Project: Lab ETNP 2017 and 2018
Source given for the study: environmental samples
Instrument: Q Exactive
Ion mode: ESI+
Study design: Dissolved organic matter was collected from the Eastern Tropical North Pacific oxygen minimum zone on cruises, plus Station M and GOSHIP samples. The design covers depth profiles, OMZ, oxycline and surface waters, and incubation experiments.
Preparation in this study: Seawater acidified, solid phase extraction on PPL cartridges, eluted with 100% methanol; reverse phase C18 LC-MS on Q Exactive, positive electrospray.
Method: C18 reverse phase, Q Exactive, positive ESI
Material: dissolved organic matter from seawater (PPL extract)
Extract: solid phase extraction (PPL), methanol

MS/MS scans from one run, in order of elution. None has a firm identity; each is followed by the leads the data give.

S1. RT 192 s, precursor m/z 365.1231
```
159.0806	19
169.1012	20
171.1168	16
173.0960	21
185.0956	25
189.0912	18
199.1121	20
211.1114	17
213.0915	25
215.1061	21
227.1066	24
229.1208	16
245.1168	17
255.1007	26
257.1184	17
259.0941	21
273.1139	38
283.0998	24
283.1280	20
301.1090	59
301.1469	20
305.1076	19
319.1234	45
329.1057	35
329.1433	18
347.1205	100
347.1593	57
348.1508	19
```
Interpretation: Losses from the precursor: C6H8O6 to 189.0912. Small ions: 171.1168 C13H15+, 169.1012 C13H13+. Formula: undetermined. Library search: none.

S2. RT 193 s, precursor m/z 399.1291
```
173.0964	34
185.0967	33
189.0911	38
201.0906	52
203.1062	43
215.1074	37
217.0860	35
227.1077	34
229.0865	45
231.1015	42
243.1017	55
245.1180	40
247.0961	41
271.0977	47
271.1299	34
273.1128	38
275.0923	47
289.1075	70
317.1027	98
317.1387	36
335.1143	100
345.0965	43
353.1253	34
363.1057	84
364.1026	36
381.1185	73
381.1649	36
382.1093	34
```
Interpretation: Reads as calcium adduct ion (CaC15H28O8Na+). Estimated probability 0.84.

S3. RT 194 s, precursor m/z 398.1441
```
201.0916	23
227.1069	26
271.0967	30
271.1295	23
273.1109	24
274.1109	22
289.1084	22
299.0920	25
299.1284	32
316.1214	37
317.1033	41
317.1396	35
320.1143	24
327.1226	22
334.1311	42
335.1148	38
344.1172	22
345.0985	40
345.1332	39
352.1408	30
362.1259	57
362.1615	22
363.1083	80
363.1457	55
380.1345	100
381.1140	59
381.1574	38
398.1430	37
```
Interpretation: Best ion formula, uncertain: C18H24NO9+. This ion alone may not settle the call.

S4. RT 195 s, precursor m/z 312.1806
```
100.0757	4 <C5H10NO+>
110.0600	3 <C6H8NO+>
119.0856	2 <C9H11+>
122.0965	3 <C8H12N+>
138.0914	4 <C8H12NO+>
161.0963	2 <C11H13O+>
168.1021	3 <C9H14NO2+>
206.1175	2 <C12H16NO2+>
220.0964	3
222.1125	2 <C12H16NO3+ (loss of C4H10O2)>
234.1124	2 <C13H16NO3+ (loss of C3H10O2)>
234.1490	7 <C14H20NO2+ (loss of C2H6O3)>
244.0981	2
248.0913	6
248.1271	5
250.1806	10 <C15H24NO2+ (loss of CH2O3)>
252.0864	2
266.1031	6
266.1387	3 <C14H20NO4+ (loss of C2H6O)>
276.0876	4
276.1244	3
276.1601	10 <C16H22NO3+ (loss of 2 H2O)>
277.1094	2
294.0980	11
294.1357	7
294.1706	14 <C16H24NO4+ (loss of H2O)>
295.1264	4
312.1810	100 <precursor>
```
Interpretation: Best ion formula, uncertain: C16H26NO5+. Estimated probability 0.86.

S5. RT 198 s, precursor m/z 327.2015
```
87.0442	3
89.0598	100 <C4H9O2+>
107.0704	3
133.0860	56 <C6H13O3+>
177.1124	10 <C8H17O4+>
189.0910	2
217.0863	2
263.0905	3
309.1011	2
309.1430	3
310.1300	3
327.2020	12 <precursor>
```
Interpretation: [M+H]+ of C14H30O8; probably heptaethylene glycol, OCCOCCOCCOCCOCCOCCOCCO or a near isomer. Estimated probability 0.70.
Chance of each structure for C14H30O8 [M+H]+: heptaethylene glycol, OCCOCCOCCOCCOCCOCCOCCO 0.14; not listed 0.86

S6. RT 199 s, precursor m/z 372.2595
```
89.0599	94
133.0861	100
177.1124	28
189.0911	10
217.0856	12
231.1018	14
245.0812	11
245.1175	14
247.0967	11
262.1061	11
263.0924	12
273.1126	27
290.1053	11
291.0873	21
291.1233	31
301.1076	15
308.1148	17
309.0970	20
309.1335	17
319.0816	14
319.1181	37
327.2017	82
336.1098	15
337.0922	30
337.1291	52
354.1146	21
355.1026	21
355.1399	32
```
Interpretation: Best ion formula, uncertain: C16H38NO8+. A better scan would help confirm this. Some main peaks are unassigned, so the spectrum may be mixed.

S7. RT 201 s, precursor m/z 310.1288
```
133.1012	11 <C10H13+>
176.1061	9 <C11H14NO+>
182.0813	11 <C9H12NO3+>
190.0856	10 <C11H12NO2+>
192.1017	10 <C11H14NO2+>
203.1073	8 <C13H15O2+>
204.1020	15 <C12H14NO2+>
218.0828	9
218.1172	11 <C13H16NO2+ (loss of C2H4O4)>
222.1131	8 <C12H16NO3+ (loss of C3H4O3)>
232.0968	11 <C13H14NO3+ (loss of C2H6O3)>
246.0784	8
246.1119	25 <C14H16NO3+ (loss of CH2O2 + H2O)>
248.1262	10
250.1070	19 <C13H16NO4+ (loss of C2H4O2)>
250.1452	10
264.0879	10
264.1240	34 <C14H18NO4+ (loss of CH2O2)>
265.1205	10
274.1084	19 <C15H16NO4+ (loss of 2 H2O)>
274.1465	10
292.0820	27
292.1191	67
292.1552	34
292.1916	11
293.1146	9
293.1500	13
310.1295	100 <precursor>
```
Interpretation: Likely formula C15H19NO6 ([M+H]+, ion C15H20NO6+). Estimated probability 0.83.

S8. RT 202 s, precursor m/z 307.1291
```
105.0700	3 <C8H9+>
111.0807	3 <C7H11O+>
119.0859	4 <C9H11+>
124.0758	11 <C7H10NO+>
145.1012	5 <C11H13+>
157.1010	6 <C12H13+>
159.1171	3 <C12H15+>
161.0962	3 <C11H13O+>
173.0964	7 <C12H13O+>
187.1114	4 <C13H15O+>
189.1050	4
201.0905	7 <C13H13O2+>
215.1055	8
216.1026	3 <C13H14NO2+ (loss of C2H5NO3)>
218.1180	4 <C13H16NO2+ (loss of C2H3NO3)>
233.1283	4 <C13H17N2O2+ (loss of C2H2O3)>
243.0990	7
244.0980	4
245.1301	14
261.1226	22 <C14H17N2O3+ (loss of CH2O2)>
262.1067	5 <C14H16NO4+ (loss of CH3NO)>
263.1391	5 <C14H19N2O3+ (loss of CO2)>
271.1026	4
289.0801	4
289.1175	29 <C15H17N2O4+ (loss of H2O)>
289.1538	13
290.1024	6 <C15H16NO5+ (loss of NH3)>
307.1292	100 <precursor>
```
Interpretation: Likely formula C15H18N2O5 ([M+H]+, ion C15H19N2O5+). Estimated probability 0.71.
Chance of each structure for C15H18N2O5 [M+H]+: COc1ccc(CCN2C(=O)NC(CCC(=O)O)C2=O)cc1 0.20; not listed 0.80

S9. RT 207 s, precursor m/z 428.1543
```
215.1065	19 <C14H15O2+>
241.1238	18
255.1013	20 <C16H15O3+>
257.1180	23 <C16H17O3+>
259.0972	20 <C15H15O4+>
273.1119	24 <C16H17O4+>
283.0973	18 <C17H15O4+>
285.1134	18
287.0920	18 <C16H15O5+>
287.1285	18 <C17H19O4+>
301.1079	36 <C17H17O5+>
303.1223	19 <C17H19O5+>
319.1178	22 <C17H19O6+>
329.1029	36 <C18H17O6+ (loss of CH9NO4)>
329.1392	29
333.0976	19 <C17H17O7+ (loss of C2H9NO3)>
347.1131	58 <C18H19O7+ (loss of CH7NO3)>
347.1499	24
357.0964	18 <C19H17O7+ (loss of H9NO3)>
357.1349	22
365.1226	50 <C18H21O8+ (loss of CH5NO2)>
375.1077	60 <C19H19O8+ (loss of 2 H2O + NH3)>
375.1465	26
393.1142	100
393.1571	40
410.1431	26
411.1256	55
428.1514	19 <precursor>
```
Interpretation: Likely formula C19H22O10 ([M+NH4]+, ion C19H26NO10+). Estimated probability 0.89.

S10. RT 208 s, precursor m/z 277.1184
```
94.0653	3 <C6H8N+>
122.0602	18 <C7H8NO+>
123.0679	3
124.0759	5 <C7H10NO+>
143.0857	3 <C11H11+>
145.1009	3 <C11H13+>
157.1010	4 <C12H13+>
159.0808	3 <C11H11O+>
159.1173	3 <C12H15+>
161.0959	3 <C11H13O+>
171.1172	3 <C13H15+>
175.0752	2
185.0961	2
187.1234	61 <C12H15N2+ (loss of C2H2O4)>
188.1070	3 <C12H14NO+ (loss of C2H3NO3)>
189.0890	3
203.1044	3
213.1041	12
214.0871	5 <C13H12NO2+ (loss of CH5NO2)>
216.1020	2
231.1151	20
231.1386	2
232.0975	3 <C13H14NO3+ (loss of CH3NO)>
233.1309	2
245.1293	4
259.1085	53 <C14H15N2O3+ (loss of H2O)>
259.1439	5
277.1187	100 <precursor>
```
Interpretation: Likely formula C14H16N2O4 ([M+H]+, ion C14H17N2O4+). Estimated probability 0.72.

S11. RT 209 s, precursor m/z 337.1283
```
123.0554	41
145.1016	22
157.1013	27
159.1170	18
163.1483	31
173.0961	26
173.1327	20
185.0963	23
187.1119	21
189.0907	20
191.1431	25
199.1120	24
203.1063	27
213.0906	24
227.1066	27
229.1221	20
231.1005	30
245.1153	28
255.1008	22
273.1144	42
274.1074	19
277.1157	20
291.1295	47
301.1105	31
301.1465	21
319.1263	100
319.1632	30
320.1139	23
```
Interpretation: Reads as calcium adduct ion (CaC12H24N3O4Na+). Estimated probability 0.57.

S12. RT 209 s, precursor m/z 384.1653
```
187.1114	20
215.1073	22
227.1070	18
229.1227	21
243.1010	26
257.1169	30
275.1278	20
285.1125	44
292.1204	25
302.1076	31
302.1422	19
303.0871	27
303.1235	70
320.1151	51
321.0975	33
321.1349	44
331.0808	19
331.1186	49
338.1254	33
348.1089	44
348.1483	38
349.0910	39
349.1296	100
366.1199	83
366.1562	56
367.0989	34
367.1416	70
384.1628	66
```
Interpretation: Formula: undetermined. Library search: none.

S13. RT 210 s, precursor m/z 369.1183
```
157.1015	44 <C12H13+>
173.0959	48 <C12H13O+>
175.0753	38 <C11H11O2+>
187.1117	40 <C13H15O+>
189.0912	46 <C12H13O2+>
201.0912	44 <C13H13O2+>
203.1062	47 <C13H15O2+>
213.0914	40 <C14H13O2+>
215.1069	60 <C14H15O2+>
217.0863	58 <C13H13O3+>
231.1010	60 <C14H15O3+>
241.1227	41
245.0802	44 <C14H13O4+>
245.1177	47 <C15H17O3+>
259.0965	72 <C15H15O4+>
277.1065	59 <C15H17O5+ (loss of C2H4O4)>
287.0922	72 <C16H15O5+ (loss of CH6O4)>
287.1283	74
305.1033	100
305.1401	56
315.1234	39
323.1151	60
333.0979	73 <C17H17O7+ (loss of 2 H2O)>
333.1350	67
351.1115	88
351.1497	70
352.1426	46
369.1160	64 <precursor>
```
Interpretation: Best ion formula, uncertain: C17H21O9+. Estimated probability 0.68.

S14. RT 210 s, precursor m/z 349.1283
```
143.0857	23 <C11H11+>
157.1012	22 <C12H13+>
171.1170	22 <C13H15+>
173.0965	28 <C12H13O+>
185.0966	24 <C13H13O+>
189.0906	24 <C12H13O2+>
199.1119	32 <C14H15O+>
201.0909	23 <C13H13O2+>
203.1063	23 <C13H15O2+>
213.0918	26 <C14H13O2+>
215.1064	27 <C14H15O2+>
227.1063	27 <C15H15O2+>
231.1007	25
241.1225	30 <C16H17O2+>
243.1011	21 <C15H15O3+>
245.1158	30
259.0964	31 <C15H15O4+ (loss of C3H6O3)>
259.1312	32
269.1177	30 <C17H17O3+ (loss of CH4O4)>
273.1150	20
287.0930	40
287.1296	48
305.1049	35
305.1447	39
315.1255	39
333.1006	42
333.1419	100
334.1307	24
```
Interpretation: Likely formula C18H20O7 ([M+H]+, ion C18H21O7+). Estimated probability 0.71.

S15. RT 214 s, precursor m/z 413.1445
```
161.0961	16 <C11H13O+>
162.1275	23
189.0914	16 <C12H13O2+>
199.1121	17 <C14H15O+>
201.0908	22 <C13H13O2+>
208.1698	63
213.0925	15
215.1076	19 <C14H15O2+>
217.0860	17 <C13H13O3+>
229.0869	16 <C14H13O3+>
243.1024	26 <C15H15O3+>
245.1170	15 <C15H17O3+>
257.1170	19 <C16H17O3+>
271.0972	17 <C16H15O4+>
272.2012	100
285.1123	27 <C17H17O4+>
287.1284	16 <C17H19O4+>
289.1077	22 <C16H17O5+>
303.1229	22 <C17H19O5+>
313.1070	25 <C18H17O5+>
331.1187	38 <C18H19O6+ (loss of CH6O4)>
349.1291	34 <C18H21O7+ (loss of CH2O2 + H2O)>
359.1111	17
369.2912	33
377.1240	34 <C19H21O8+ (loss of 2 H2O)>
378.1198	15
395.1378	29
396.1309	17
```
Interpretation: Likely formula C19H24O10 ([M+H]+, ion C19H25O10+). Estimated probability 0.86.

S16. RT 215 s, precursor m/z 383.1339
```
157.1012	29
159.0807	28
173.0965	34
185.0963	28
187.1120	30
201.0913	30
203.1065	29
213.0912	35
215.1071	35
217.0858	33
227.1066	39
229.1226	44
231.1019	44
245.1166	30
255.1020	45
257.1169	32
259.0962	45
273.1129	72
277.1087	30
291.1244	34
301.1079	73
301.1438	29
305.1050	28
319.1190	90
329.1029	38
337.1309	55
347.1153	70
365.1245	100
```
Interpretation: Losses from the precursor: H2O to 365.1245, 3 H2O to 329.1029, CH2O2 + H2O to 319.1190. Small ions: 157.1012 C12H13+. Formula: undetermined. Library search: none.

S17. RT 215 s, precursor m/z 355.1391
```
157.1012	37 <C12H13+>
159.0808	31 <C11H11O+>
161.0961	44 <C11H13O+>
173.0960	39 <C12H13O+>
175.0756	37 <C11H11O2+>
189.0911	44 <C12H13O2+>
201.0910	37 <C13H13O2+>
203.0703	32 <C12H11O3+>
203.1067	51 <C13H15O2+>
217.0864	40 <C13H13O3+>
217.1232	31 <C14H17O2+>
219.1012	31 <C13H15O3+>
227.1072	40 <C15H15O2+>
229.1227	35 <C15H17O2+>
231.1018	48 <C14H15O3+>
245.0814	33 <C14H13O4+>
245.1178	57 <C15H17O3+>
255.1021	36 <C16H15O3+>
263.0910	35 <C14H15O5+ (loss of C3H8O3)>
273.1126	73 <C16H17O4+ (loss of CH6O4)>
291.0872	45 <C15H15O6+ (loss of C2H8O2)>
291.1237	75 <C16H19O5+ (loss of CH2O2 + H2O)>
301.1080	39 <C17H17O5+ (loss of 3 H2O)>
309.0981	36
319.1200	75
337.0923	37
337.1351	100
338.1260	42
```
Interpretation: Likely formula C17H22O8 ([M+H]+, ion C17H23O8+). Estimated probability 0.94.

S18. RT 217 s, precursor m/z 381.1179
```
157.1011	36 <C12H13+>
173.0960	32 <C12H13O+>
185.0959	34 <C13H13O+>
189.0914	31 <C12H13O2+>
199.1126	38 <C14H15O+>
201.0912	37 <C13H13O2+>
213.0917	33 <C14H13O2+>
215.1074	43 <C14H15O2+>
227.1070	36 <C15H15O2+>
229.0865	36 <C14H13O3+>
243.1018	44 <C15H15O3+>
257.1172	40 <C16H17O3+>
271.0975	50 <C16H15O4+>
271.1333	45
289.1089	38
299.0923	43 <C17H15O5+ (loss of CH6O4)>
299.1287	53
317.1035	72
317.1406	68
327.1240	31
335.1153	50
335.1541	29
345.0995	40
345.1366	70
363.1120	69
363.1516	100
364.1412	36
381.1219	59 <precursor>
```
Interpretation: Best ion formula, uncertain: C18H21O9+. Estimated probability 0.58.

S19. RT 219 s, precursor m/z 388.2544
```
87.0442	4 <C4H7O2+>
89.0598	100 <C4H9O2+ (piece *CCOCCO)>
107.0703	2
133.0861	71 <C6H13O3+ (piece *CCOCCOCCO)>
177.1124	22 <C8H17O4+ (piece *CCOCCOCCOCCO)>
221.1383	2
243.1018	2
247.0972	2
261.1128	3
271.0975	2
283.1754	3
289.1075	4
307.1183	7
317.1025	3
325.1284	4
327.2022	3
335.1131	7
335.1503	3
353.1237	9
371.1337	4
371.2279	25 <C16H35O9+ (loss of NH3)>
```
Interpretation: Likely Octaethylene glycol, OCCOCCOCCOCCOCCOCCOCCOCCO (C16H34O9, [M+NH4]+). Class: Organooxygen compounds. Estimated probability 0.88.
Chance of each structure for C16H34O9 [M+NH4]+: Octaethylene glycol, OCCOCCOCCOCCOCCOCCOCCOCCO 0.88; not listed 0.12
